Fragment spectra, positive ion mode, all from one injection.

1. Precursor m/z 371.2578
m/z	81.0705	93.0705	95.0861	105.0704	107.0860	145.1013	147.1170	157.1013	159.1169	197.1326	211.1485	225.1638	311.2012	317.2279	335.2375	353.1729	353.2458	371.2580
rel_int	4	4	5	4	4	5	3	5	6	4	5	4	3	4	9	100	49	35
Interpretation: C24H35O3+; most likely C24H38O5 as [M+H-2H2O]+. No structure assigned. Eluted at 5.7 min.

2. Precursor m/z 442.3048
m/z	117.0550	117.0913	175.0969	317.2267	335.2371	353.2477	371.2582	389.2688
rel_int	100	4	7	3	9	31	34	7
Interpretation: Small ions: 117.0550 C5H9O3+. Tentative formulas, best first: C26H40N3O3+ (89% of fragment height). Eluted at 5.7 min.

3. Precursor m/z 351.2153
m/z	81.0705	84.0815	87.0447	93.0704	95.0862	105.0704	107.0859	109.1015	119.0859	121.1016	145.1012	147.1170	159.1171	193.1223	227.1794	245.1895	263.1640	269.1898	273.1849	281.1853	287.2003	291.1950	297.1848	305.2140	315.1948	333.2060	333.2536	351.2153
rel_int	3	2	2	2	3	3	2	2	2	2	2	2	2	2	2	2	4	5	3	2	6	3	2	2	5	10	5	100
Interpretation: Precursor loses H2O to 333.2060, 2 H2O to 315.1948, C2H4O2 to 291.1950, CH2O2 + H2O to 287.2003. Small ions: 159.1171 C12H15+, 147.1170 C11H15+, 145.1012 C11H13+, 121.1016 C9H13+, 119.0859 C9H11+, 109.1015 C8H13+, 107.0859 C8H11+, 105.0704 C8H9+, 95.0862 C7H11+, 93.0704 C7H9+, 87.0447 C4H7O2+, 84.0815 C5H10N+, 81.0705 C6H9+. Eluted at 5.7 min.

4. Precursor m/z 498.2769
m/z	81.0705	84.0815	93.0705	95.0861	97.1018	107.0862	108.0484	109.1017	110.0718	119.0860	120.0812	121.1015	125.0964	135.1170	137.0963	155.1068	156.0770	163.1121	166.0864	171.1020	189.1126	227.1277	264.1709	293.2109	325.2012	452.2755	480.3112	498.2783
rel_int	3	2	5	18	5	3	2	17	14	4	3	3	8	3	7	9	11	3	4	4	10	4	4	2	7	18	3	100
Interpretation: Small ions: 171.1020 C9H15O3+, 163.1121 C11H15O+, 156.0770 C6H10N3O2+, 137.0963 C9H13O+, 135.1170 C10H15+, 125.0964 C8H13O+, 121.1015 C9H13+, 120.0812 C8H10N+, 119.0860 C9H11+, 109.1017 C8H13+, 107.0862 C8H11+, 97.1018 C7H13+, 95.0861 C7H11+, 93.0705 C7H9+, 84.0815 C5H10N+, 81.0705 C6H9+. Eluted at 5.7 min.

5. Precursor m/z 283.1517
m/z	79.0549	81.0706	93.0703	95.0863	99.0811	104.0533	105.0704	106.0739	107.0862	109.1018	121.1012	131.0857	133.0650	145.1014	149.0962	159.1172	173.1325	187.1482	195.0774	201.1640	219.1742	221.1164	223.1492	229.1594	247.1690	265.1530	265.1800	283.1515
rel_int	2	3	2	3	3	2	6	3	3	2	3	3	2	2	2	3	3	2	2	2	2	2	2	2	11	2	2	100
label	C6H7+	C6H9+	C7H9+	C7H11+	C6H11O+	-	C8H9+	-	C8H11+	C8H13+	C9H13+	C10H11+	C9H9O+	C11H13+	C10H13O+	C12H15+	-	-	-	-	-	-	-	-	-	-	-	C13H24NaO5+ precursor
Interpretation: C13H24NaO5+; most likely C13H24O5 as [M+Na]+. No structure assigned. This ion alone may not settle the call. Confidence 0.92. Eluted at 5.7 min.

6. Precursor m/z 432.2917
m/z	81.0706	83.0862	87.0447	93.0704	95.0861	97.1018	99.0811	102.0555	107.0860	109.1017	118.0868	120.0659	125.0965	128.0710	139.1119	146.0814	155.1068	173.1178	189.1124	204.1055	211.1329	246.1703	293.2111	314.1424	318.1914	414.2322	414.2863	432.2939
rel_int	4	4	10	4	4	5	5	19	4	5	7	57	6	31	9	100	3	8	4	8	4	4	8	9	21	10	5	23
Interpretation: Small ions: 173.1178 C9H17O3+, 146.0814 C6H12NO3+, 139.1119 C9H15O+, 128.0710 C6H10NO2+, 125.0965 C8H13O+, 120.0659 C4H10NO3+, 118.0868 C5H12NO2+, 109.1017 C8H13+, 102.0555 C4H8NO2+, 97.1018 C7H13+, 87.0447 C4H7O2+. Eluted at 5.7 min.

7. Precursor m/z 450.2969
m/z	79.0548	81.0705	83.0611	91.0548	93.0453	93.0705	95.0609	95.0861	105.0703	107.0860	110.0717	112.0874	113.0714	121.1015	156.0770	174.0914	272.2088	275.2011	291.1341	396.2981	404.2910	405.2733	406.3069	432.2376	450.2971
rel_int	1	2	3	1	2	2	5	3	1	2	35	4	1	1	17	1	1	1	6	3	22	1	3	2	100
label	-	C6H9+	C4H7N2+	-	C5H5N2+	C7H9+	C5H7N2+	C7H11+	-	C8H11+	C5H8N3+	C5H10N3+	-	-	C6H10N3O2+	-	-	-	C15H19N2O4+	-	C23H38N3O3+	-	C23H40N3O3+	-	C24H40N3O5+ precursor
Interpretation: C24H40N3O5+; most likely C24H39N3O5 as [M+H]+. No structure assigned. This scan alone may not settle the call. Confidence 0.73. Eluted at 5.7 min.

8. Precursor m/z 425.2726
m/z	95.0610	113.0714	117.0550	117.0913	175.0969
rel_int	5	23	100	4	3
label	-	-	C5H9O3+	-	-
Interpretation: C20H41O9+; most likely C20H40O9 as [M+H]+. No structure assigned. Confidence 0.72. Eluted at 5.7 min.

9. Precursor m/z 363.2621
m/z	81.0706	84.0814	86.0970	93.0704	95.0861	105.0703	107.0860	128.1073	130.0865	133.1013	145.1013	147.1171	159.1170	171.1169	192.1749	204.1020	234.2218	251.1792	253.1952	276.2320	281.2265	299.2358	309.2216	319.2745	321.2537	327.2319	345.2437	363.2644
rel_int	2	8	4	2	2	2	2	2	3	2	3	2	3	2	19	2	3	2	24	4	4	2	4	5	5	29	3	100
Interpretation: Small ions: 159.1170 C12H15+, 147.1171 C11H15+, 145.1013 C11H13+, 133.1013 C10H13+, 130.0865 C6H12NO2+, 128.1073 C7H14NO+, 107.0860 C8H11+, 105.0703 C8H9+, 95.0861 C7H11+, 93.0704 C7H9+, 86.0970 C5H12N+, 84.0814 C5H10N+, 81.0706 C6H9+. Eluted at 5.5 min.

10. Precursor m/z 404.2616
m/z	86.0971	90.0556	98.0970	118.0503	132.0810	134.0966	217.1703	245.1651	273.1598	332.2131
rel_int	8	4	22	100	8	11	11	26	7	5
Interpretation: Small ions: 134.0966 C9H12N+, 132.0810 C9H10N+, 118.0503 C4H8NO3+, 98.0970 C6H12N+, 86.0971 C5H12N+. Eluted at 5.6 min.

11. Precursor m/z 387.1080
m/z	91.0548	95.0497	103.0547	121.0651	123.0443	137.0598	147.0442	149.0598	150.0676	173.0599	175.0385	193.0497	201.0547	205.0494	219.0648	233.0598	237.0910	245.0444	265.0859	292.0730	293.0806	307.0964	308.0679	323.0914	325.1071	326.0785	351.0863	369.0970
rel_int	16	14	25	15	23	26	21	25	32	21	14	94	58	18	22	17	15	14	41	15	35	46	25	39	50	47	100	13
label	C7H7+	C6H7O+	C8H7+	C8H9O+	C7H7O2+	C8H9O2+	C9H7O2+	C9H9O2+	C9H10O2+•	C11H9O2+	C10H7O3+	C10H9O4+	C12H9O3+	C11H9O4+	C12H11O4+	C16H9O2+	C16H13O2+	C13H9O5+	C17H13O3+	C18H12O4+•	C18H13O4+	C19H15O4+	C18H12O5+•	C19H15O5+	C19H17O5+	C18H14O6+•	C20H15O6+	C20H17O7+
Interpretation: [M+H]+ of C20H18O8; a weak lead is DCA-CC, COc1cc(C2Oc3c(OC)cc(C=CC(=O)O)cc3C2C(=O)O)ccc1O or something close to it. Confidence 0.68. Eluted at 5.5 min.
Ranked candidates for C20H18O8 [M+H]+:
0.15 DCA-CC, COc1cc(C2Oc3c(OC)cc(C=CC(=O)O)cc3C2C(=O)O)ccc1O
0.12 COc1cc(C=C(C(=O)O)C(=Cc2ccc(O)c(OC)c2)C(=O)O)ccc1O
0.73 not listed

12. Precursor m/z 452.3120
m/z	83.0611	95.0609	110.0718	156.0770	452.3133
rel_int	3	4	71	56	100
label	C4H7N2+	C5H7N2+	C5H8N3+	C6H10N3O2+	C24H42N3O5+ precursor
Interpretation: The ion is C24H42N3O5+. This scan alone may not settle the call. Confidence 0.97. Eluted at 5.5 min.

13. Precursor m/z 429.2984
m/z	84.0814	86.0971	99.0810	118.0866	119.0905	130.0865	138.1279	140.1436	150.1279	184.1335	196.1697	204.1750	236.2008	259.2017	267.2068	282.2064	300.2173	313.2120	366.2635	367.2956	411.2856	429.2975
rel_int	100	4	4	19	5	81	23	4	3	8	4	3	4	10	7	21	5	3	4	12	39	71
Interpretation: Small ions: 138.1279 C9H16N+, 130.0865 C6H12NO2+, 118.0866 C5H12NO2+, 84.0814 C5H10N+. Eluted at 5.6 min.

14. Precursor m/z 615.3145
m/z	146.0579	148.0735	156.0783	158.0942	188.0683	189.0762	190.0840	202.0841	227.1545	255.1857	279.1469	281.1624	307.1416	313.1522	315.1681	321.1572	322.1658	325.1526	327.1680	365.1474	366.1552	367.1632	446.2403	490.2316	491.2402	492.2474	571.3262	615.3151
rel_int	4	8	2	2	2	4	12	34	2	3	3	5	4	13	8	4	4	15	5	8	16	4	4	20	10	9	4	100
label	C7H9NNaO+	C7H11NNaO+	C9H11NNa+	C9H13NNa+	C9H11NNaO2+	C8H13O5+	C9H13NNaO2+	C10H13NNaO2+	C15H19N2+	C17H23N2+	-	-	-	-	-	-	C17H24NO5+	-	-	-	-	-	-	C26H33N3NaO5+	-	C26H35N3NaO5+	C32H44N4NaO4+	C33H44N4NaO6+ precursor
Interpretation: [M+Na]+ of C33H44N4O6; best candidate, uncertain: Urobilinogen, CCC1=C(C)C(Cc2[nH]c(Cc3[nH]c(CC4NC(=O)C(C)=C4CC)c(C)c3CCC(=O)O)c(CCC(=O)O)c2C)NC1=O. Confidence 0.63. Eluted at 5.5 min.
Ranked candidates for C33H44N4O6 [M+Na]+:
0.63 Urobilinogen, CCC1=C(C)C(Cc2[nH]c(Cc3[nH]c(CC4NC(=O)C(C)=C4CC)c(C)c3CCC(=O)O)c(CCC(=O)O)c2C)NC1=O
0.04 CCC1=C(C)C(Cc2[nH]c(Cc3[nH]c(CC4NC(=O)C(CC)=C4C)c(C)c3CCC(=O)O)c(CCC(=O)O)c2C)NC1=O
0.33 not listed

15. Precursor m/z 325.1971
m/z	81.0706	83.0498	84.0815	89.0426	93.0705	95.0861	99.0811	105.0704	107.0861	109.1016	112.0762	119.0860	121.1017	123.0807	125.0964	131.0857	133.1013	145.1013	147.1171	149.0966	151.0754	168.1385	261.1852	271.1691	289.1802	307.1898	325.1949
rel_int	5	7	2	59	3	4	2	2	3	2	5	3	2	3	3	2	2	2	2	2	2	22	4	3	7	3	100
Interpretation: Small ions: 112.0762 C6H10NO+, 107.0861 C8H11+, 95.0861 C7H11+, 93.0705 C7H9+, 83.0498 C5H7O+, 81.0706 C6H9+. Eluted at 5.8 min.

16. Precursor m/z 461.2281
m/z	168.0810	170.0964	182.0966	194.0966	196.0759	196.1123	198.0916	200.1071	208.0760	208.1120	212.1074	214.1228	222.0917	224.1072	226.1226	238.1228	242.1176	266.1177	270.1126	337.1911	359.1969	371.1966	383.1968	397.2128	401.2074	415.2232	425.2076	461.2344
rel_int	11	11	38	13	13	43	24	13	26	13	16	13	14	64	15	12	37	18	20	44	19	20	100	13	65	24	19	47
label	C12H10N+	C12H12N+	C13H12N+	C14H12N+	C13H10NO+	C14H14N+	C13H12NO+	C13H14NO+	C14H10NO+	C15H14N+	C14H14NO+	C14H16NO+	C15H12NO+	C15H14NO+	C15H16NO+	C16H16NO+	C15H16NO2+	C17H16NO2+	C16H16NO3+	C21H25N2O2+	C20H27N2O4+	C21H27N2O4+	C22H27N2O4+	C23H29N2O4+	C22H29N2O5+	C23H31N2O5+	C24H29N2O5+	C24H33N2O7+ precursor
Interpretation: C24H33N2O7+; most likely C24H32N2O7 as [M+H]+. No structure assigned. Confidence 0.78. Eluted at 5.6 min.

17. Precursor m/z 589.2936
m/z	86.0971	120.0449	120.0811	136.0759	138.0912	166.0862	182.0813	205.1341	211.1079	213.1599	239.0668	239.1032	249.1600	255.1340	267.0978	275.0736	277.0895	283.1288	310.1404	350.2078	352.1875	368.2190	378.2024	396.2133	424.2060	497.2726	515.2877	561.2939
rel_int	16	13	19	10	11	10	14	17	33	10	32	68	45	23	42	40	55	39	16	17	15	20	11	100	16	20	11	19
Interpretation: Small ions: 136.0759 C8H10NO+, 120.0811 C8H10N+, 86.0971 C5H12N+. Eluted at 5.7 min.

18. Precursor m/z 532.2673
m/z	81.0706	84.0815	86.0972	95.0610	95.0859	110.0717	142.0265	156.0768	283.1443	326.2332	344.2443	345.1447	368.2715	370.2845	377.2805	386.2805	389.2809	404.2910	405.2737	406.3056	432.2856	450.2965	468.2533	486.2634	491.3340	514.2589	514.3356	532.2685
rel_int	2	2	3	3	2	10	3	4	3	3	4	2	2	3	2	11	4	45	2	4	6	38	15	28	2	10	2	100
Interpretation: Precursor loses H2O to 514.2589, CH2O2 to 486.2634, CH2O2 + H2O to 468.2533. Small ions: 156.0768 C6H10N3O2+, 110.0717 C5H8N3+, 95.0610 C5H7N2+, 86.0972 C5H12N+. Tentative formulas, best first: C24H42N3O8S+ (97% of fragment height). Eluted at 5.6 min.

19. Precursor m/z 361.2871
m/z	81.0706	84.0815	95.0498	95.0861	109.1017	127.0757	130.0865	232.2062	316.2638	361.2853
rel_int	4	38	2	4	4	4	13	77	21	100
label	C6H9+	C5H10N+	-	C7H11+	C8H13+	C7H11O2+	C6H12NO2+	C16H26N+	C21H34NO+	C22H37N2O2+ precursor
Interpretation: Tentative composition C22H37N2O2+. Confidence 0.58. Eluted at 5.6 min.

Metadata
Organism: Mus musculus
MS platform: Q Exactive
Preparation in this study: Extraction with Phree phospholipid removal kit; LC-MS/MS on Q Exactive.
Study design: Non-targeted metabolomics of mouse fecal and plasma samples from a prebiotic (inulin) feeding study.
Extract: Phree phospholipid removal kit
Material: feces
Treatment: inulin prebiotic
Data set: Plasma and Fecal Samples
Keywords: metabolomics, plasma
